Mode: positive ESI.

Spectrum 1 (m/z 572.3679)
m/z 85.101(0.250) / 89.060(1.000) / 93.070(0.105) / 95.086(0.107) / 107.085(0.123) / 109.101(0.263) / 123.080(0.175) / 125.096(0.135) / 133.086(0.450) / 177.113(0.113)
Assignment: Tentative composition C28H56NNaO7P+. This spectrum alone may not be enough to confirm it. (p = 0.65). Retention 345 s.
Assigned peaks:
m/z 125.096 C8H13O+
m/z 109.101 C8H13+
m/z 107.085 C8H11+
m/z 95.086 C7H11+
m/z 93.070 C7H9+
m/z 85.101 C6H13+

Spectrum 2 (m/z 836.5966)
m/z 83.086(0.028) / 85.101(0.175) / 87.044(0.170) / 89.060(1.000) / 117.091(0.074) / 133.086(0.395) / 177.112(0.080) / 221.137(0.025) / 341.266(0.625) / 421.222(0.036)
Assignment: Tentatively CCCCCCCCCCOCCOCCOCCOCCOCCOCCOCCOCCOCCOCCOCCOCCOCCOCCOCCO or a related isomer (C40H82O16, [M+NH4]+). Likely class: Organooxygen compounds. A better scan would help confirm this. (p = 0.51). Retention 349 s.
Ranked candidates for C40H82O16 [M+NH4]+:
CCCCCCCCCCOCCOCCOCCOCCOCCOCCOCCOCCOCCOCCOCCOCCOCCOCCOCCO 0.35
other 0.65
Assigned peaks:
m/z 177.112 C8H17O4+
m/z 133.086 C6H13O3+
m/z 117.091 C6H13O2+
m/z 89.060 C4H9O2+
m/z 87.044 C4H7O2+
m/z 85.101 C6H13+

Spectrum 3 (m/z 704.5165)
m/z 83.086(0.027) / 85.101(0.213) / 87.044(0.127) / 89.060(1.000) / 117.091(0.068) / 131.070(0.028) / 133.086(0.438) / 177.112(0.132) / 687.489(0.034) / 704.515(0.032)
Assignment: Tentatively CCCCCCCCCCOCCOCCOCCOCCOCCOCCOCCOCCOCCOCCOCCOCCO or a related isomer (C34H70O13, [M+NH4]+). Likely class: Organooxygen compounds. (p = 0.54). Retention 350 s.
Ranked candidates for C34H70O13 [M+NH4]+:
CCCCCCCCCCOCCOCCOCCOCCOCCOCCOCCOCCOCCOCCOCCOCCO 0.54
other 0.46
Assigned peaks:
m/z 704.515 precursor
m/z 177.112 C8H17O4+
m/z 133.086 C6H13O3+
m/z 117.091 C6H13O2+
m/z 89.060 C4H9O2+
m/z 87.044 C4H7O2+
m/z 85.101 C6H13+

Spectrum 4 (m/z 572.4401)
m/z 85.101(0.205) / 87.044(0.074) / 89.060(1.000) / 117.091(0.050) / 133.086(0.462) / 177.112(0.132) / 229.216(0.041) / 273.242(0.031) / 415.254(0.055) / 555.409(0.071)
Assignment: Tentatively CCCCCCCCCCOCCOCCOCCOCCOCCOCCOCCOCCOCCO or a related isomer (C28H58O10, [M+NH4]+). Likely class: Organooxygen compounds. (p = 0.52). Retention 352 s.
Ranked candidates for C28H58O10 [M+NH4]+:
CCCCCCCCCCOCCOCCOCCOCCOCCOCCOCCOCCOCCO 0.52
CC(C)CCCCCCCOCCOCCOCCOCCOCCOCCOCCOCCOCCO 0.04
other 0.44
Assigned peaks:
m/z 555.409 C28H59O10+ (loss of NH3)
m/z 415.254 C18H39O10+ (loss of C10H23N)
m/z 229.216 C14H29O2+
m/z 177.112 C8H17O4+
m/z 133.086 C6H13O3+
m/z 117.091 C6H13O2+
m/z 89.060 C4H9O2+
m/z 87.044 C4H7O2+
m/z 85.101 C6H13+

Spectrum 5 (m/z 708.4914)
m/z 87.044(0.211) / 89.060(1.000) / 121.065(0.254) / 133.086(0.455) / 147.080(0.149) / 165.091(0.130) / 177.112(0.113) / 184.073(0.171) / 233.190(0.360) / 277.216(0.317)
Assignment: Tentatively Octoxynol-11, CC(C)(C)CC(C)(C)c1ccc(OCCOCCOCCOCCOCCOCCOCCOCCOCCOCCOCCO)cc1 (C36H66O12, [M+NH4]+). (p = 0.56). Retention 359 s.
Ranked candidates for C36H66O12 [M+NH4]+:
Octoxynol-11, CC(C)(C)CC(C)(C)c1ccc(OCCOCCOCCOCCOCCOCCOCCOCCOCCOCCOCCO)cc1 0.56
CCCCCCCCc1ccc(OCCOCCOCCOCCOCCOCCOCCOCCOCCOCCOCCO)cc1 0.08
other 0.36
Assigned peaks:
m/z 277.216 C18H29O2+
m/z 233.190 C16H25O+
m/z 184.073 C9H12O4+•
m/z 177.112 C8H17O4+
m/z 165.091 C10H13O2+
m/z 147.080 C10H11O+
m/z 133.086 C6H13O3+
m/z 121.065 C8H9O+
m/z 89.060 C4H9O2+
m/z 87.044 C4H7O2+

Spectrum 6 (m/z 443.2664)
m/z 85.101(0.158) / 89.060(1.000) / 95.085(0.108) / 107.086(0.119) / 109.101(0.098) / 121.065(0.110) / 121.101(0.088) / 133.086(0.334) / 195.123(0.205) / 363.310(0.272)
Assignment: Tentative composition C20H43O8S+. (p = 0.59). Retention 355 s.
Ranked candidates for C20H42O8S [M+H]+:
CCCCCCCCCCCCOCCOCCOCCOCCOS(=O)(=O)O 0.38
other 0.62
Assigned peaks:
m/z 363.310 C20H43O5+ (loss of SO3)
m/z 195.123 C8H19O5+
m/z 133.086 C6H13O3+
m/z 121.065 C8H9O+
m/z 109.101 C8H13+
m/z 107.086 C8H11+
m/z 95.085 C7H11+
m/z 89.060 C4H9O2+
m/z 85.101 C6H13+

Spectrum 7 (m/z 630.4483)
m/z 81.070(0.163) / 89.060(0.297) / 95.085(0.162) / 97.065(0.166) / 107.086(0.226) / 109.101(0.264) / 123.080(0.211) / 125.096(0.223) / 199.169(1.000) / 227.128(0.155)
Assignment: Fragments with one fitting formula: 125.096 C8H13O+, 109.101 C8H13+, 107.086 C8H11+, 97.065 C6H9O+, 95.085 C7H11+, 89.060 C4H9O2+, 81.070 C6H9+. Often a marker: 89.060 (polyethylene glycol unit); isomers are possible. Ranked ion formulas (unconfirmed): C34H65NO7P+ 0.43. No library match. Retention 338 s.

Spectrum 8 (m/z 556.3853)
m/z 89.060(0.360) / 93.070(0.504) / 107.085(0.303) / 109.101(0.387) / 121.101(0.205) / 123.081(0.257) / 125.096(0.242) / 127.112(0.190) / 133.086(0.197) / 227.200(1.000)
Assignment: C30H54NO8+; most likely C30H50O8 as [M+NH4]+. No structure assigned. Another ion of the same compound would help confirm this. (p = 0.72). Retention 359 s.
Assigned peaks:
m/z 227.200 C14H27O2+
m/z 127.112 C8H15O+
m/z 125.096 C8H13O+
m/z 109.101 C8H13+
m/z 107.085 C8H11+
m/z 93.070 C7H9+

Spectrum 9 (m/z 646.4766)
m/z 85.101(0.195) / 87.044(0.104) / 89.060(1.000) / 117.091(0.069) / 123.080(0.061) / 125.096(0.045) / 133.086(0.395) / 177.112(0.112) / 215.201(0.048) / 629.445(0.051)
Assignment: Tentatively CCCCCCCCCOCCOCCOCCOCCOCCOCCOCCOCCOCCOCCOCCO or a related isomer (C31H64O12, [M+NH4]+). (p = 0.51). Retention 333 s.
Ranked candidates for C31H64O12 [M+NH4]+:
CCCCCCCCCOCCOCCOCCOCCOCCOCCOCCOCCOCCOCCOCCO 0.36
other 0.64
Assigned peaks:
m/z 629.445 C31H65O12+ (loss of NH3)
m/z 215.201 C13H27O2+
m/z 177.112 C8H17O4+
m/z 133.086 C6H13O3+
m/z 125.096 C8H13O+
m/z 117.091 C6H13O2+
m/z 89.060 C4H9O2+
m/z 87.044 C4H7O2+
m/z 85.101 C6H13+

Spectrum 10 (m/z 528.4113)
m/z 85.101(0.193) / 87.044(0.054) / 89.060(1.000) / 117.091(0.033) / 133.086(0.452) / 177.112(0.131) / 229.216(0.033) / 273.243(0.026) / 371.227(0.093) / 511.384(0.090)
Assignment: Tentatively CCCCCCCCCCOCCOCCOCCOCCOCCOCCOCCOCCO or a related isomer (C26H54O9, [M+NH4]+). Likely class: Organooxygen compounds. (p = 0.70). Retention 352 s.
Ranked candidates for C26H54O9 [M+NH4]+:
CCCCCCCCCCOCCOCCOCCOCCOCCOCCOCCOCCO 0.70
other 0.30
Assigned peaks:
m/z 511.384 C26H55O9+ (loss of NH3)
m/z 371.227 C16H35O9+ (loss of C10H23N)
m/z 177.112 C8H17O4+
m/z 133.086 C6H13O3+
m/z 89.060 C4H9O2+
m/z 87.044 C4H7O2+
m/z 85.101 C6H13+

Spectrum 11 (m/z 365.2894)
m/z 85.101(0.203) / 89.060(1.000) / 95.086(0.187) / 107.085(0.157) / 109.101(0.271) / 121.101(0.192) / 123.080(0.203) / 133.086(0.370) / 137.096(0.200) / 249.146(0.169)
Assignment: C19H41O6+; most likely C19H40O6 as [M+H]+. No structure assigned. (p = 0.89). Retention 332 s.
Assigned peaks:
m/z 137.096 C9H13O+
m/z 133.086 C6H13O3+
m/z 109.101 C8H13+
m/z 107.085 C8H11+
m/z 95.086 C7H11+
m/z 89.060 C4H9O2+
m/z 85.101 C6H13+

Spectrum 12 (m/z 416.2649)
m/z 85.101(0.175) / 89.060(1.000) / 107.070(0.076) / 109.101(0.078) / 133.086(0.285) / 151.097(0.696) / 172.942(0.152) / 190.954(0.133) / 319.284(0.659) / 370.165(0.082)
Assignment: Fragments with one fitting formula: 151.097 C6H15O4+, 133.086 C6H13O3+, 109.101 C8H13+, 107.070 C4H11O3+, 89.060 C4H9O2+, 85.101 C6H13+. Often a marker: 133.086 (polyethylene glycol unit), 89.060 (polyethylene glycol unit); isomers are possible. Formula: undetermined. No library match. Retention 356 s.

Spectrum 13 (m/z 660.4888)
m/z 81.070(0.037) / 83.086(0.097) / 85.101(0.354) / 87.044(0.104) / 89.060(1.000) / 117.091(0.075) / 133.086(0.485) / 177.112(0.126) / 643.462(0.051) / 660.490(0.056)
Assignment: Tentatively CCCCCCCCCCOCCOCCOCCOCCOCCOCCOCCOCCOCCOCCOCCO or a related isomer (C32H66O12, [M+NH4]+). Likely class: Organooxygen compounds. (p = 0.52). Retention 338 s.
Ranked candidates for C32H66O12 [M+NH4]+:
CCCCCCCCCCOCCOCCOCCOCCOCCOCCOCCOCCOCCOCCOCCO 0.37
other 0.63
Assigned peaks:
m/z 660.490 precursor
m/z 643.462 C32H67O12+ (loss of NH3)
m/z 177.112 C8H17O4+
m/z 133.086 C6H13O3+
m/z 117.091 C6H13O2+
m/z 89.060 C4H9O2+
m/z 87.044 C4H7O2+
m/z 85.101 C6H13+
m/z 83.086 C6H11+

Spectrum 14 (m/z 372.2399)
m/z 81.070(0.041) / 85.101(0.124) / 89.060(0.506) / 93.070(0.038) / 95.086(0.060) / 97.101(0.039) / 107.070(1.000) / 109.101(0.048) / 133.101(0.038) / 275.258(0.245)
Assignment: [M+NH4]+ of C16H34O6S; probably 2-(2-dodecoxyethoxy)ethyl hydrogen sulfate, CCCCCCCCCCCCOCCOCCOS(=O)(=O)O or a near isomer. Likely class: Organic sulfuric acids and derivatives. (p = 0.72). Retention 345 s.
Ranked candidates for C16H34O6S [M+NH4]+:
2-(2-dodecoxyethoxy)ethyl hydrogen sulfate, CCCCCCCCCCCCOCCOCCOS(=O)(=O)O 0.72
other 0.28
Assigned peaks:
m/z 275.258 C16H35O3+ (loss of H3NO3S)
m/z 109.101 C8H13+
m/z 107.070 C4H11O3+
m/z 95.086 C7H11+
m/z 89.060 C4H9O2+
m/z 85.101 C6H13+
m/z 81.070 C6H9+

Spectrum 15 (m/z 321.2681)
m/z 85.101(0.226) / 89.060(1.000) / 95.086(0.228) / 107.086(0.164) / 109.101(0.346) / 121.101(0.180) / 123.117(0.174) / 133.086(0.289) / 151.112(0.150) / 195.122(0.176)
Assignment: Fragments with one fitting formula: 109.101 C8H13+, 107.086 C8H11+, 95.086 C7H11+, 89.060 C4H9O2+, 85.101 C6H13+. Often a marker: 89.060 (polyethylene glycol unit); isomers are possible. Formula: undetermined. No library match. Retention 332 s.

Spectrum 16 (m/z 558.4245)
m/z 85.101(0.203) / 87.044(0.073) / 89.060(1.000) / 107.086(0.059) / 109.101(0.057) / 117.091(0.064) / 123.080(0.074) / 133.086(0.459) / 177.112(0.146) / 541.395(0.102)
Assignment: Tentatively CCCCCCCCCOCCOCCOCCOCCOCCOCCOCCOCCOCCO (C27H56O10, [M+NH4]+). Likely class: Organooxygen compounds. (p = 0.67). Retention 333 s.
Ranked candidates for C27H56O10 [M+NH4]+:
CCCCCCCCCOCCOCCOCCOCCOCCOCCOCCOCCOCCO 0.67
other 0.33
Assigned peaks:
m/z 541.395 C27H57O10+ (loss of NH3)
m/z 177.112 C8H17O4+
m/z 133.086 C6H13O3+
m/z 117.091 C6H13O2+
m/z 109.101 C8H13+
m/z 107.086 C8H11+
m/z 89.060 C4H9O2+
m/z 87.044 C4H7O2+
m/z 85.101 C6H13+

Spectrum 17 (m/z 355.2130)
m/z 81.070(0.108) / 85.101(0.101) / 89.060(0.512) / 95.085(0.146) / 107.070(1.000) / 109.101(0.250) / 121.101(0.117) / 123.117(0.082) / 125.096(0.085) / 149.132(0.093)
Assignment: Tentatively 2-(2-dodecoxyethoxy)ethyl hydrogen sulfate, CCCCCCCCCCCCOCCOCCOS(=O)(=O)O or a related isomer (C16H34O6S, [M+H]+). (p = 0.53). Retention 345 s.
Ranked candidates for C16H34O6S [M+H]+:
2-(2-dodecoxyethoxy)ethyl hydrogen sulfate, CCCCCCCCCCCCOCCOCCOS(=O)(=O)O 0.53
other 0.47
Assigned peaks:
m/z 149.132 C11H17+
m/z 125.096 C8H13O+
m/z 123.117 C9H15+
m/z 109.101 C8H13+
m/z 107.070 C4H11O3+
m/z 95.085 C7H11+
m/z 89.060 C4H9O2+
m/z 85.101 C6H13+
m/z 81.070 C6H9+

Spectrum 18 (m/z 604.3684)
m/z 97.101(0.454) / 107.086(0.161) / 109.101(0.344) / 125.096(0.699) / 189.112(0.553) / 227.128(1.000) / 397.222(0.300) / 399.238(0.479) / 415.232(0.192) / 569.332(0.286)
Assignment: Tentative composition C30H54NO11+. Retention 334 s.
Assigned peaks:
m/z 569.332 C30H49O10+ (loss of H2O + NH3)
m/z 415.232 C21H35O8+ (loss of C9H19NO3)
m/z 399.238 C21H35O7+
m/z 397.222 C21H33O7+
m/z 227.128 C12H19O4+
m/z 189.112 C9H17O4+
m/z 125.096 C8H13O+
m/z 109.101 C8H13+
m/z 107.086 C8H11+
m/z 97.101 C7H13+

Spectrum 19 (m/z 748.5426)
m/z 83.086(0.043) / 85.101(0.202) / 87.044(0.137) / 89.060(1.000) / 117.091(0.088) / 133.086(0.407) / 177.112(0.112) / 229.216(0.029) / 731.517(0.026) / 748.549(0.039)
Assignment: Tentatively CCCCCCCCCCOCCOCCOCCOCCOCCOCCOCCOCCOCCOCCOCCOCCOCCO or a related isomer (C36H74O14, [M+NH4]+). Likely class: Organooxygen compounds. (p = 0.59). Retention 350 s.
Ranked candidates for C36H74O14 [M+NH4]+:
CCCCCCCCCCOCCOCCOCCOCCOCCOCCOCCOCCOCCOCCOCCOCCOCCO 0.59
other 0.41
Assigned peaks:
m/z 748.549 precursor
m/z 177.112 C8H17O4+
m/z 133.086 C6H13O3+
m/z 117.091 C6H13O2+
m/z 89.060 C4H9O2+
m/z 87.044 C4H7O2+
m/z 85.101 C6H13+
m/z 83.086 C6H11+

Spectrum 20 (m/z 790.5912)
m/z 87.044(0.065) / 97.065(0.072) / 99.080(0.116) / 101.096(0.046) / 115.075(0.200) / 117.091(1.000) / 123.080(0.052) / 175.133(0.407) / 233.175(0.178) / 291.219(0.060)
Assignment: Likely CC(O)COC(C)COC(C)COC(C)COC(C)COC(C)COC(C)COC(C)COC(C)COC(C)COC(C)COC(C)COC(C)CO (C39H80O14, [M+NH4]+). Likely class: Organooxygen compounds. (p = 0.74). Retention 347 s.
Ranked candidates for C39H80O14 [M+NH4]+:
CC(O)COC(C)COC(C)COC(C)COC(C)COC(C)COC(C)COC(C)COC(C)COC(C)COC(C)COC(C)COC(C)CO 0.74
other 0.26
Assigned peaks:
m/z 233.175 C12H25O4+
m/z 175.133 C9H19O3+
m/z 117.091 C6H13O2+
m/z 115.075 C6H11O2+
m/z 101.096 C6H13O+
m/z 99.080 C6H11O+
m/z 97.065 C6H9O+
m/z 87.044 C4H7O2+

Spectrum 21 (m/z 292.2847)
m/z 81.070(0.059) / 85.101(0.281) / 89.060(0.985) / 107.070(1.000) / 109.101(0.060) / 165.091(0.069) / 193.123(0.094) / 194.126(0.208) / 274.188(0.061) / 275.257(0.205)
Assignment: Tentatively 2-(2-dodecoxyethoxy)ethanol, CCCCCCCCCCCCOCCOCCO or a related isomer (C16H34O3, [M+NH4]+). Likely class: Organooxygen compounds. (p = 0.51). Retention 346 s.
Ranked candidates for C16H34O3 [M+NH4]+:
2-(2-dodecoxyethoxy)ethanol, CCCCCCCCCCCCOCCOCCO 0.51
2-[2-(10-methylundecoxy)ethoxy]ethanol, CC(C)CCCCCCCCCOCCOCCO 0.04
2-[2-(9-methylundecoxy)ethoxy]ethanol, CCC(C)CCCCCCCCOCCOCCO 0.03
other 0.42
Assigned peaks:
m/z 275.257 C16H35O3+ (loss of NH3)
m/z 109.101 C8H13+ (loss of C8H25NO3)
m/z 107.070 C4H11O3+ (loss of C12H27N)
m/z 85.101 C6H13+
m/z 81.070 C6H9+

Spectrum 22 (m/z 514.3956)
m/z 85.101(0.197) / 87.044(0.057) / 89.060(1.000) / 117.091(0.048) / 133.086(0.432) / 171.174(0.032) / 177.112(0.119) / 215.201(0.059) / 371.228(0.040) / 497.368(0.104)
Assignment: Tentatively CCCCCCCCCOCCOCCOCCOCCOCCOCCOCCOCCO (C25H52O9, [M+NH4]+). Likely class: Organooxygen compounds. (p = 0.65). Retention 333 s.
Ranked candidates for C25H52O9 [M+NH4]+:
CCCCCCCCCOCCOCCOCCOCCOCCOCCOCCOCCO 0.65
other 0.35
Assigned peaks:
m/z 497.368 C25H53O9+ (loss of NH3)
m/z 215.201 C13H27O2+
m/z 177.112 C8H17O4+
m/z 133.086 C6H13O3+
m/z 117.091 C6H13O2+
m/z 89.060 C4H9O2+
m/z 87.044 C4H7O2+
m/z 85.101 C6H13+

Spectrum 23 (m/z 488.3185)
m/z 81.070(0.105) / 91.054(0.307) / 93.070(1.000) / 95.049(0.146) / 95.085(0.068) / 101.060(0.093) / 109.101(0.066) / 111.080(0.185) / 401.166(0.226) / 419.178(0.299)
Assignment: Fragments with one fitting formula: 111.080 C7H11O+, 109.101 C8H13+, 101.060 C5H9O2+, 95.085 C7H11+, 95.049 C6H7O+, 93.070 C7H9+, 91.054 C7H7+, 81.070 C6H9+. Often a marker: 91.054 (benzyl or tropylium); isomers are possible. Formula: undetermined. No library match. Retention 355 s.

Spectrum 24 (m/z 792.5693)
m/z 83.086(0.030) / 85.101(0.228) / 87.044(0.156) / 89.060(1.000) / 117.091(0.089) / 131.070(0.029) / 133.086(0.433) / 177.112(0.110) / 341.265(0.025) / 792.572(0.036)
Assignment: Tentatively CCCCCCCCCCOCCOCCOCCOCCOCCOCCOCCOCCOCCOCCOCCOCCOCCOCCO or a related isomer (C38H78O15, [M+NH4]+). Likely class: Organooxygen compounds. (p = 0.69). Retention 350 s.
Ranked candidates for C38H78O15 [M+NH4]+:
CCCCCCCCCCOCCOCCOCCOCCOCCOCCOCCOCCOCCOCCOCCOCCOCCOCCO 0.69
other 0.31
Assigned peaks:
m/z 792.572 precursor
m/z 177.112 C8H17O4+
m/z 133.086 C6H13O3+
m/z 117.091 C6H13O2+
m/z 89.060 C4H9O2+
m/z 87.044 C4H7O2+
m/z 85.101 C6H13+

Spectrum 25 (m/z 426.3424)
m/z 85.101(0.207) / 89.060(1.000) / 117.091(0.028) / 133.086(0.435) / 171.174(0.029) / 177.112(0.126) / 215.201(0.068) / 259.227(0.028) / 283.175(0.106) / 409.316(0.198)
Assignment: Tentatively CCCCCCCCCOCCOCCOCCOCCOCCOCCO (C21H44O7, [M+NH4]+). Likely class: Organooxygen compounds. (p = 0.66). Retention 332 s.
Ranked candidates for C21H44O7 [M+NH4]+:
CCCCCCCCCOCCOCCOCCOCCOCCOCCO 0.66
other 0.34
Assigned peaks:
m/z 409.316 C21H45O7+ (loss of NH3)
m/z 283.175 C12H27O7+ (loss of C9H21N)
m/z 215.201 C13H27O2+
m/z 177.112 C8H17O4+
m/z 133.086 C6H13O3+
m/z 89.060 C4H9O2+
m/z 85.101 C6H13+

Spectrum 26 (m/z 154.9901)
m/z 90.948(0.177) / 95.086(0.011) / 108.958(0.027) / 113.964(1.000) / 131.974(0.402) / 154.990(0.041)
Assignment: Reads as inorganic or metal-containing ion. (p = 0.80). Retention 352 s.

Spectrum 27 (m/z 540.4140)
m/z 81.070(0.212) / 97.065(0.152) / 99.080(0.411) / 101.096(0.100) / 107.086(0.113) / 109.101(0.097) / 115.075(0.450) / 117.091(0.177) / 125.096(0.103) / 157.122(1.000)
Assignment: Fragments with one fitting formula: 157.122 C9H17O2+, 125.096 C8H13O+, 117.091 C6H13O2+, 115.075 C6H11O2+, 109.101 C8H13+, 107.086 C8H11+, 101.096 C6H13O+, 99.080 C6H11O+, 97.065 C6H9O+, 81.070 C6H9+. Formula: undetermined. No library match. Retention 337 s.

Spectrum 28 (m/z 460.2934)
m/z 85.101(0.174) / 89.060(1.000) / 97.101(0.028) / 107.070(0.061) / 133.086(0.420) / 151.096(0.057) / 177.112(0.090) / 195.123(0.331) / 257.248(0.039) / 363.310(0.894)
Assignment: [M+NH4]+ of C20H42O8S; probably CCCCCCCCCCCCOCCOCCOCCOCCOS(=O)(=O)O or a near isomer. Likely class: Organic sulfuric acids and derivatives. (p = 0.75). Retention 359 s.
Ranked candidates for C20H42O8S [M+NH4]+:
CCCCCCCCCCCCOCCOCCOCCOCCOS(=O)(=O)O 0.75
other 0.25
Assigned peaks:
m/z 363.310 C20H43O5+ (loss of H3NO3S)
m/z 195.123 C8H19O5+
m/z 177.112 C8H17O4+
m/z 151.096 C6H15O4+
m/z 133.086 C6H13O3+
m/z 107.070 C4H11O3+
m/z 89.060 C4H9O2+
m/z 85.101 C6H13+

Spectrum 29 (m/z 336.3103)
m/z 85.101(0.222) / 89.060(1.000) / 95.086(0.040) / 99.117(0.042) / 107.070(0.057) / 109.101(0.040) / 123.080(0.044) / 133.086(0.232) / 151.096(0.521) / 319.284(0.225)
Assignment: [M+NH4]+ of C18H38O4; probably Triethylene Glycol Monododecyl Ether, CCCCCCCCCCCCOCCOCCOCCO or a near isomer. Likely class: Organooxygen compounds. (p = 0.71). Retention 357 s.
Ranked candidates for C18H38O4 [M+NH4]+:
Triethylene Glycol Monododecyl Ether, CCCCCCCCCCCCOCCOCCOCCO 0.71
2-[2-[2-(10-methylundecoxy)ethoxy]ethoxy]ethanol, CC(C)CCCCCCCCCOCCOCCOCCO 0.06
2-[2-[2-(3-methylundecoxy)ethoxy]ethoxy]ethanol, CCCCCCCCC(C)CCOCCOCCOCCO 0.05
2-[2-[2-(9-methylundecoxy)ethoxy]ethoxy]ethanol, CCC(C)CCCCCCCCOCCOCCOCCO 0.04
2-[2-[2-(5-methylundecoxy)ethoxy]ethoxy]ethanol, CCCCCCC(C)CCCCOCCOCCOCCO 0.03
other 0.11
Assigned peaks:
m/z 319.284 C18H39O4+ (loss of NH3)
m/z 151.096 C6H15O4+ (loss of C12H27N)
m/z 107.070 C4H11O3+
m/z 99.117 C7H15+
m/z 85.101 C6H13+

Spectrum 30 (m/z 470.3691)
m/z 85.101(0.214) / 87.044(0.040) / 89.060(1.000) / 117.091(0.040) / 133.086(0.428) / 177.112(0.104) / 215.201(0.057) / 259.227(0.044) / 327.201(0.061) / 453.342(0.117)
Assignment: Tentatively CCCCCCCCCOCCOCCOCCOCCOCCOCCOCCO (C23H48O8, [M+NH4]+). Likely class: Organooxygen compounds. (p = 0.62). Retention 332 s.
Ranked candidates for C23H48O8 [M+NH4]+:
CCCCCCCCCOCCOCCOCCOCCOCCOCCOCCO 0.62
other 0.38
Assigned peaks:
m/z 453.342 C23H49O8+ (loss of NH3)
m/z 327.201 C14H31O8+ (loss of C9H21N)
m/z 215.201 C13H27O2+
m/z 177.112 C8H17O4+
m/z 133.086 C6H13O3+
m/z 89.060 C4H9O2+
m/z 85.101 C6H13+

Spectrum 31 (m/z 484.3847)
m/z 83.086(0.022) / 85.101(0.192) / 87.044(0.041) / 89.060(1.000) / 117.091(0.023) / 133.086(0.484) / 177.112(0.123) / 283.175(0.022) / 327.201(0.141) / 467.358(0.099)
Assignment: Tentatively CCCCCCCCCCOCCOCCOCCOCCOCCOCCOCCO or a related isomer (C24H50O8, [M+NH4]+). Likely class: Organooxygen compounds. (p = 0.66). Retention 352 s.
Ranked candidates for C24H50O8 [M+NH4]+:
CCCCCCCCCCOCCOCCOCCOCCOCCOCCOCCO 0.66
other 0.34
Assigned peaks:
m/z 467.358 C24H51O8+ (loss of NH3)
m/z 327.201 C14H31O8+ (loss of C10H23N)
m/z 177.112 C8H17O4+
m/z 133.086 C6H13O3+
m/z 89.060 C4H9O2+
m/z 87.044 C4H7O2+
m/z 85.101 C6H13+

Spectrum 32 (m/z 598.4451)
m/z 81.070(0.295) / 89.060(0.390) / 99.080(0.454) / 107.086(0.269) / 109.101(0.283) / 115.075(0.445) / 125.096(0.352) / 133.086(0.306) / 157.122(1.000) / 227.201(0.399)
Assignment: Fragments with one fitting formula: 157.122 C9H17O2+, 133.086 C6H13O3+, 125.096 C8H13O+, 115.075 C6H11O2+, 109.101 C8H13+, 107.086 C8H11+, 99.080 C6H11O+, 89.060 C4H9O2+, 81.070 C6H9+. Often a marker: 133.086 (polyethylene glycol unit), 89.060 (polyethylene glycol unit); isomers are possible. Formula: undetermined. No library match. Retention 358 s.

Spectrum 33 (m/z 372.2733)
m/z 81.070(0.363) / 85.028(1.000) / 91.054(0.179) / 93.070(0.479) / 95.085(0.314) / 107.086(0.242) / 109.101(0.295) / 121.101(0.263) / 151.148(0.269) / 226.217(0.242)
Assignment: Tentative composition C20H38NO5+. (p = 0.78). Retention 341 s.
Assigned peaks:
m/z 226.217 C14H28NO+ (loss of C6H10O4)
m/z 151.148 C11H19+
m/z 109.101 C8H13+
m/z 107.086 C8H11+
m/z 95.085 C7H11+
m/z 93.070 C7H9+
m/z 91.054 C7H7+
m/z 85.028 C4H5O2+
m/z 81.070 C6H9+

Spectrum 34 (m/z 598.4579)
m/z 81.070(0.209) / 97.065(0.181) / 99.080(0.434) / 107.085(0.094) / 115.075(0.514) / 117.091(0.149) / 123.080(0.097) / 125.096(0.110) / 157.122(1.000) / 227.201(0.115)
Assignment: Fragments with one fitting formula: 157.122 C9H17O2+, 125.096 C8H13O+, 117.091 C6H13O2+, 115.075 C6H11O2+, 107.085 C8H11+, 99.080 C6H11O+, 97.065 C6H9O+, 81.070 C6H9+. Ranked ion formulas (unconfirmed): C36H60N3O4+ 0.41. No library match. Retention 355 s.

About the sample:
Study organism: Homo sapiens
Mass spectrometer: Q Exactive
Extract: ethanol
Material: surface swab
Setting: house
Dataset: Homechem LCMS data
